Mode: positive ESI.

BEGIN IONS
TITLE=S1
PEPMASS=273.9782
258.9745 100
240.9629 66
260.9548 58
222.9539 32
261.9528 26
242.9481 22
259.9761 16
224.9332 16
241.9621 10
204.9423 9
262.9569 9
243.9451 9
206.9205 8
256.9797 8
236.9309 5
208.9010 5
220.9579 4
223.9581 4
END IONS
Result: Reads as inorganic or metal-containing ion. Estimated probability 0.80. It comes off at 471 s.

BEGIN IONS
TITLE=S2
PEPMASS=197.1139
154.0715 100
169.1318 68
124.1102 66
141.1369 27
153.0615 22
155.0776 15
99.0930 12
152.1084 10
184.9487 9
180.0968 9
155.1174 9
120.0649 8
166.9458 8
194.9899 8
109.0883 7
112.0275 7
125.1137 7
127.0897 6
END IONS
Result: Fragments with one fitting formula: 120.0649 C4H10NO3+, 99.0930 C5H11N2+. It comes off at 500 s.

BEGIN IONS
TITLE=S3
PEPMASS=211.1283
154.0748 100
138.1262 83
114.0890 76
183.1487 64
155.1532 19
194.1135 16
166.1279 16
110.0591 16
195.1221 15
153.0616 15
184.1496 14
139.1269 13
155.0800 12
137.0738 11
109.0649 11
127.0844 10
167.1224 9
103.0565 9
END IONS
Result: Not annotated. It comes off at 525 s.

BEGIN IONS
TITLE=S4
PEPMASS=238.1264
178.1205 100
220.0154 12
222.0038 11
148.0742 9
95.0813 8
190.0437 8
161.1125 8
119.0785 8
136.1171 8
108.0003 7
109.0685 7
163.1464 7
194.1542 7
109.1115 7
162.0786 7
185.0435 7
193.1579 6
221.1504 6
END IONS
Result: Candidate ion formulas, none certain: C13H20NOS+, score 0.08. It comes off at 624 s.

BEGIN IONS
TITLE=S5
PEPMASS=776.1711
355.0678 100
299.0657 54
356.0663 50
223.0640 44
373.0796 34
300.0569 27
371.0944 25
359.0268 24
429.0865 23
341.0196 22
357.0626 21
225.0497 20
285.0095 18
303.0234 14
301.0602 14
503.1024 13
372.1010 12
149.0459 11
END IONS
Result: Reads as siloxane background ion. Estimated probability 0.95. It comes off at 760 s.

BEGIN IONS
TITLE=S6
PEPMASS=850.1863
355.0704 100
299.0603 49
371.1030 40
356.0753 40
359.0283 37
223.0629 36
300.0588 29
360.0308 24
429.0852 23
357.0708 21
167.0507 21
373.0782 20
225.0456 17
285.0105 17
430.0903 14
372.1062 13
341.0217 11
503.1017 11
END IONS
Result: Reads as siloxane background ion. Estimated probability 0.95. It comes off at 807 s.

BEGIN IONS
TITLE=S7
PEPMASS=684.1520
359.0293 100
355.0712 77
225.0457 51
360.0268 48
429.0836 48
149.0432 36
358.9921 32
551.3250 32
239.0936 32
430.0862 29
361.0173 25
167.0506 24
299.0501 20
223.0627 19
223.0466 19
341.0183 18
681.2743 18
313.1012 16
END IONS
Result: Reads as siloxane background ion. This scan alone may not settle the call. Estimated probability 0.92. It comes off at 824 s.

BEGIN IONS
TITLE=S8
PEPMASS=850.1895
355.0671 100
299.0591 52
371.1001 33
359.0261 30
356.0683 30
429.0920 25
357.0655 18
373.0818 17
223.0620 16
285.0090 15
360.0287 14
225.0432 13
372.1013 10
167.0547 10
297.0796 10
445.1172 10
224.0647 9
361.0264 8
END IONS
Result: Reads as siloxane background ion. Estimated probability 0.95. It comes off at 841 s.

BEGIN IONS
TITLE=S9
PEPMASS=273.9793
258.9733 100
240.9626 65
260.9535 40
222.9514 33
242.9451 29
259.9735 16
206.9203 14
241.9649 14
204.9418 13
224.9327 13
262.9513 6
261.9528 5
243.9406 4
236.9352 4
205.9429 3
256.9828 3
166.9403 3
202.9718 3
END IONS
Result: Reads as inorganic or metal-containing ion. Estimated probability 0.80. It comes off at 1079 s.

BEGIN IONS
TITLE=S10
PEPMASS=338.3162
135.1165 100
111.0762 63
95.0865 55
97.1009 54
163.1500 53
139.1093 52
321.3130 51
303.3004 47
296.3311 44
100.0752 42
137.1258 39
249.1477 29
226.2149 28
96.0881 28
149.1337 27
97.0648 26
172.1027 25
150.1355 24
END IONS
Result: Fragments with one fitting formula: 163.1500 C12H19+, 97.1009 C7H13+, 95.0865 C7H11+. It comes off at 1171 s.

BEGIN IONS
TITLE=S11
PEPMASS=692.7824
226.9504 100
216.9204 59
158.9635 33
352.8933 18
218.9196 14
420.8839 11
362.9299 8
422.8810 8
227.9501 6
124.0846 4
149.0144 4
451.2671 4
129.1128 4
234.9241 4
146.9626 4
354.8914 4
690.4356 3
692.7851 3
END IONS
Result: Reads as inorganic or metal-containing ion. Estimated probability 0.80. It comes off at 1216 s.

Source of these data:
Organism listed for the study: Colostethus panamansis
Instrument: maXis
Sample metadata: medium: R2A broth; setting: dorsal skin; extract: ethyl acetate
Data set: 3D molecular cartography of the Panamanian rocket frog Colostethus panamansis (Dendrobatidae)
